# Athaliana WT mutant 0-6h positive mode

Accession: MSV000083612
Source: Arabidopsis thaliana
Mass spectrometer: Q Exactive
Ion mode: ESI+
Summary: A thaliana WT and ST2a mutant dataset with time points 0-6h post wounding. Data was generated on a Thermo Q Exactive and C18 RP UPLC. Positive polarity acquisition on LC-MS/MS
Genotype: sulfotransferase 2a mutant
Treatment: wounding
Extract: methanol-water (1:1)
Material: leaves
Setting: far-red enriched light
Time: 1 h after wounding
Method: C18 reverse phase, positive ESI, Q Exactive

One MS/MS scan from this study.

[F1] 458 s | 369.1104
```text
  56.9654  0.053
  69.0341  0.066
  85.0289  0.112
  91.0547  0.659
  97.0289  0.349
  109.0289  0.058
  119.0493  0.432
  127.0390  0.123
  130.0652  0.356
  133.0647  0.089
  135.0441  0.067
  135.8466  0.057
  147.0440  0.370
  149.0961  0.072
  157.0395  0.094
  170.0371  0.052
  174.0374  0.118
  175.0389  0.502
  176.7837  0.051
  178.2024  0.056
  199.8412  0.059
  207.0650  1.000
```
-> Tentative composition C16H21N2O6S+.
Annotated peaks: 207.0650 C11H11O4+ (loss of C5H10N2O2S); 175.0389 C10H7O3+ (loss of C6H14N2O3S); 174.0374 C10H8NS+ (loss of C6H13NO6); 157.0395 C9H5N2O+; 149.0961 C10H13O+; 147.0440 C9H7O2+; 135.0441 C8H7O2+; 133.0647 C9H9O+; 130.0652 C9H8N+; 127.0390 C6H7O3+; 119.0493 C8H7O+; 109.0289 C6H5O2+; 97.0289 C5H5O2+; 91.0547 C7H7+; 85.0289 C4H5O2+; 69.0341 C4H5O+
